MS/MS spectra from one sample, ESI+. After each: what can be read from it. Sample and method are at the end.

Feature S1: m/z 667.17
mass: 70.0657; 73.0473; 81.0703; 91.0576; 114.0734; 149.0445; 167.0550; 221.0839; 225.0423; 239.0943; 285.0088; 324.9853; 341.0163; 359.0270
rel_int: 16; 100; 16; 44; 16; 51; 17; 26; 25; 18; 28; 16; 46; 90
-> Likely siloxane background ion. Estimated probability 0.95. Retention time: 3915 s.

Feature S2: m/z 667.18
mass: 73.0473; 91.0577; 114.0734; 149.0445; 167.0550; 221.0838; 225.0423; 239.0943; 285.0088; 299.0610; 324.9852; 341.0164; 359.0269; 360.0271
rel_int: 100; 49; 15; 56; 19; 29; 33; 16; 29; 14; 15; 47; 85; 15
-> Likely siloxane background ion. Estimated probability 0.95. Retention time: 3875 s.

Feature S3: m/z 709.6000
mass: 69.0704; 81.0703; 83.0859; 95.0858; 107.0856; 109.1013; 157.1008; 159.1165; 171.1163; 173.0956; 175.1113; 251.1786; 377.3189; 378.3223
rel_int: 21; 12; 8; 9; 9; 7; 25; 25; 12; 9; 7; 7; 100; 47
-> By mass alone: 171.1163 C13H15+, 159.1165 C12H15+, 157.1008 C12H13+, 109.1013 C8H13+, 107.0856 C8H11+, 95.0858 C7H11+. Formula: undetermined. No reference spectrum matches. Retention time: 3884 s.

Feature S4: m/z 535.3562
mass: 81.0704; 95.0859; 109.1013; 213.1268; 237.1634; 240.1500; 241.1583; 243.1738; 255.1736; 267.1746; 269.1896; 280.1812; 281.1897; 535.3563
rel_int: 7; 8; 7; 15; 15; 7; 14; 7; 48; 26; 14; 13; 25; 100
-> By mass alone: 109.1013 C8H13+, 95.0859 C7H11+. Formula: undetermined. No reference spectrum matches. Retention time: 3950 s.

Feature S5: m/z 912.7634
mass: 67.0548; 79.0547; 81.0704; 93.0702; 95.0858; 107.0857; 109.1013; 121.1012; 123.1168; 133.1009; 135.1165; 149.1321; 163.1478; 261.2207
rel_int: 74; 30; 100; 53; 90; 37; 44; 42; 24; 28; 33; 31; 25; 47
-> By mass alone: 163.1478 C12H19+, 149.1321 C11H17+, 135.1165 C10H15+, 133.1009 C10H13+, 123.1168 C9H15+, 109.1013 C8H13+, 107.0857 C8H11+, 95.0858 C7H11+, 93.0702 C7H9+. Formula: undetermined. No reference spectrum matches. Retention time: 3880 s.

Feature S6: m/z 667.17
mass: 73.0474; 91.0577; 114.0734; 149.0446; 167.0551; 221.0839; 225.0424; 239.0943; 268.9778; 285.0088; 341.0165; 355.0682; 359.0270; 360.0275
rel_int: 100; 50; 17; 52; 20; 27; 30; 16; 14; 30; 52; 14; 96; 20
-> Likely siloxane background ion. Estimated probability 0.95. Retention time: 3895 s.

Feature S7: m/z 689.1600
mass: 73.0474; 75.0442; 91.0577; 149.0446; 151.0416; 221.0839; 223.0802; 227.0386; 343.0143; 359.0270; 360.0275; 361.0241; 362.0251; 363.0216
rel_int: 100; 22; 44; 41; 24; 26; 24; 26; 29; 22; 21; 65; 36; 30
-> By mass alone: 149.0446 C5H9O5+, 75.0442 C3H7O2+. Formula: undetermined. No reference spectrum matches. Retention time: 3873 s.

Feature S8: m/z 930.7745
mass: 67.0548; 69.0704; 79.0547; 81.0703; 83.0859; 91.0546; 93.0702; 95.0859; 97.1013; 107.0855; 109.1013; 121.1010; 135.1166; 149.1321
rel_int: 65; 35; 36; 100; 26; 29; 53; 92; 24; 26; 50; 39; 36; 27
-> By mass alone: 149.1321 C11H17+, 135.1166 C10H15+, 109.1013 C8H13+, 107.0855 C8H11+, 97.1013 C7H13+, 95.0859 C7H11+, 93.0702 C7H9+. Formula: undetermined. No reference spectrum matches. Retention time: 3882 s.

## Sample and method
Organism: Aspergillus wentii
Acquired on: Q Exactive
Title: FAC-MS A terreus
Accession: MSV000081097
